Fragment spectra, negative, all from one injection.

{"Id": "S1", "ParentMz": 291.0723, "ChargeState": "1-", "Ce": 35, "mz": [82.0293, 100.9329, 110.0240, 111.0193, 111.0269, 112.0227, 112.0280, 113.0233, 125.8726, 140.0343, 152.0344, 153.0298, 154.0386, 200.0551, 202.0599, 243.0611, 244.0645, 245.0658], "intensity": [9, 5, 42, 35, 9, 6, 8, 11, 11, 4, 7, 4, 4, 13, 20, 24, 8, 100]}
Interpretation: Neutral losses: CH2O2 to 245.0658. Observed at 2.3 min.

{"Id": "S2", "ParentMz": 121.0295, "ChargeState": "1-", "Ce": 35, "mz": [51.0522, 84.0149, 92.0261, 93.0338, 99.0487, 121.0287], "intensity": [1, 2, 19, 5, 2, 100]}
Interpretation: [M-H]- of C7H6O2; a weak lead is 4-hydroxybenzaldehyde, O=Cc1ccc(O)cc1 or something close to it. Observed at 2.3 min.
Structure candidates for C7H6O2 [M-H]-, most likely first: 4-hydroxybenzaldehyde, O=Cc1ccc(O)cc1 (0.44); 3-Hydroxybenzaldehyde, O=Cc1cccc(O)c1 (0.16); 2-Hydroxybenzaldehyde, O=Cc1ccccc1O (0.11); something else (0.29)

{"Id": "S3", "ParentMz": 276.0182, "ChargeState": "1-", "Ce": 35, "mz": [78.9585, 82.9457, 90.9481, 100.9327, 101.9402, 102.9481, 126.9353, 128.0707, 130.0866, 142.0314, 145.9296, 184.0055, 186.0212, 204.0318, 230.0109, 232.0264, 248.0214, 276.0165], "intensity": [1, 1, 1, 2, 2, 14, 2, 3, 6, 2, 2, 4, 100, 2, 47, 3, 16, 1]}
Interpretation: Peaks explained: 248.0214 C8H10NO6S-, 230.0109 C8H8NO5S-, 186.0212 C7H8NO3S-. Best ion formula, uncertain: C9H10NO7S-. Observed at 2.3 min.

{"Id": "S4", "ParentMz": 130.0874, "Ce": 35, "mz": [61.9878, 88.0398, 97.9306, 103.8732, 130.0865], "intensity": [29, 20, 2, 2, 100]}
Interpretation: The ion is C6H12NO2-. Observed at 2.2 min.

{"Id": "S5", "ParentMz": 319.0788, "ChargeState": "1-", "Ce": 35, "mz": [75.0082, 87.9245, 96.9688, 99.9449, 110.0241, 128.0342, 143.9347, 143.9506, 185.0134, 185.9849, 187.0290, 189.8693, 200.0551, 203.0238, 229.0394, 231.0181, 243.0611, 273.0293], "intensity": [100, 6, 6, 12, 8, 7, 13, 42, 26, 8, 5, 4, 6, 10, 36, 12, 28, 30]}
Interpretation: No annotation. Observed at 2.3 min.

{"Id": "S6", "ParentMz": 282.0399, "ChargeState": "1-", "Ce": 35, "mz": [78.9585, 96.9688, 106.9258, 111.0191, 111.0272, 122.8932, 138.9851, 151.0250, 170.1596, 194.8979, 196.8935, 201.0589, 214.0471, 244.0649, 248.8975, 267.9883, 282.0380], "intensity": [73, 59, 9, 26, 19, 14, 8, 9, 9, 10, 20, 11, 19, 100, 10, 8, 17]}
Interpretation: Neutral losses: C8H13NO5 to 78.9585. Observed at 2.3 min.

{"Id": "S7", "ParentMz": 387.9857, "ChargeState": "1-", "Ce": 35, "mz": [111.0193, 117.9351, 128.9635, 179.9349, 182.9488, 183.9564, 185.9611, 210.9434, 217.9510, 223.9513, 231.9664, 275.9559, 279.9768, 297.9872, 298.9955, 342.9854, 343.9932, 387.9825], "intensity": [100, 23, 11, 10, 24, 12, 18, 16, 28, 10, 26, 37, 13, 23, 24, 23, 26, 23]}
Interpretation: Likely inorganic or metal-containing ion. Observed at 2.2 min.

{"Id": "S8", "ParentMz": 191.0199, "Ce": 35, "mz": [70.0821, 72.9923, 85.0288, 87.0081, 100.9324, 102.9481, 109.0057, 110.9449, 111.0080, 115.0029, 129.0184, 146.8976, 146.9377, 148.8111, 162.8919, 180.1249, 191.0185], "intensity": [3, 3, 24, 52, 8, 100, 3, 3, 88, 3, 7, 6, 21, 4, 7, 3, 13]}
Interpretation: Fragments: 129.0184 C5H5O4-, 111.0080 C5H3O3-, 87.0081 C3H3O3-, 85.0288 C4H5O2-. [M-H]- of C6H8O7: Citric acid, O=C(O)CC(O)(CC(=O)O)C(=O)O. Likely class: Carboxylic acids and derivatives. Observed at 2.3 min.
Structure candidates for C6H8O7 [M-H]-, most likely first: Citric acid, O=C(O)CC(O)(CC(=O)O)C(=O)O (0.93); something else (0.07)

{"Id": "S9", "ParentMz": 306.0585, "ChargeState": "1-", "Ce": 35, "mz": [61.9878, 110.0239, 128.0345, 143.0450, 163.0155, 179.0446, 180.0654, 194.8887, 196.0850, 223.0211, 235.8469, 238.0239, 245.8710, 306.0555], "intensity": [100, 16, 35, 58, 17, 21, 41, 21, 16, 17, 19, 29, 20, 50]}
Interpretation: No annotation. Observed at 2.2 min.

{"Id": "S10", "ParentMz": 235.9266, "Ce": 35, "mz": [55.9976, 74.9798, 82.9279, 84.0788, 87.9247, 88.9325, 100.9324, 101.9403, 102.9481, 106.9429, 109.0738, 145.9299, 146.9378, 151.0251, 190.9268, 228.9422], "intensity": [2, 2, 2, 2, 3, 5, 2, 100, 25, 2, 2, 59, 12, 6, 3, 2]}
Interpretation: Likely inorganic or metal-containing ion. Observed at 2.2 min.

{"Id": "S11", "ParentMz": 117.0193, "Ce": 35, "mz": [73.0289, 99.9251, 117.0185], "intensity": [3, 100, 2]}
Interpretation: The ion is C4H5O4-. The spectrum may be mixed. Observed at 2.3 min.

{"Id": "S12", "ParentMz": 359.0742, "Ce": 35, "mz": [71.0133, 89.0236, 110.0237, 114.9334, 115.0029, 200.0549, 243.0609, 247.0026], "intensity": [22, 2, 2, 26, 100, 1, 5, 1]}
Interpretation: Assigned ions: 115.0029 C4H3O4-, 71.0133 C3H3O2-. Best ion formula, uncertain: C13H15N2O10-. Observed at 2.2 min.

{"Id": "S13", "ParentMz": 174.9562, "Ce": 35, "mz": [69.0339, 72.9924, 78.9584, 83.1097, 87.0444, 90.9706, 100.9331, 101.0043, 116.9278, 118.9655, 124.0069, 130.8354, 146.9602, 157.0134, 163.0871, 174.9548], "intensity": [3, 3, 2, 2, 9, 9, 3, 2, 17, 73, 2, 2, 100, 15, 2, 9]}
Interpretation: Likely calcium adduct ion: CaC3H3O6-. Observed at 2.2 min.

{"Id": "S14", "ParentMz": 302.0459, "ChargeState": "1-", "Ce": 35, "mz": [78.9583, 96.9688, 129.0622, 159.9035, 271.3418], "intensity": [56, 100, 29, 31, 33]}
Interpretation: Likely inorganic or metal-containing ion. Observed at 2.2 min.

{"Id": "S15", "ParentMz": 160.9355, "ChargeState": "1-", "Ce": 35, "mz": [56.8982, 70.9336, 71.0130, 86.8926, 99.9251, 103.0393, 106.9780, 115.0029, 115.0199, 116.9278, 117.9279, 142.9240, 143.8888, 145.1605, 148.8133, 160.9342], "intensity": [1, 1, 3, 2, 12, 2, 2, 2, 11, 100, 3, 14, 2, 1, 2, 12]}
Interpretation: Likely iron adduct ion: FeCH3N3OS-. Observed at 2.3 min.

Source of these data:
Species: Homo sapiens
MS platform: Thermo Fusion Tribrid Orbitrap
Study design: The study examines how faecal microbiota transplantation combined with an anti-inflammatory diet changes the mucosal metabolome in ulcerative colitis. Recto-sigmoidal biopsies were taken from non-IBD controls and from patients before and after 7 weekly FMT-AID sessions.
Run details: treatment: none (non-IBD control); material: colon biopsy; clinical group: non-IBD control; chromatography: Reversed phase; ACQUITY UPLC CSH C18 (100 x 1 mm, 1.7 um); sample source: Biopsy
Dataset: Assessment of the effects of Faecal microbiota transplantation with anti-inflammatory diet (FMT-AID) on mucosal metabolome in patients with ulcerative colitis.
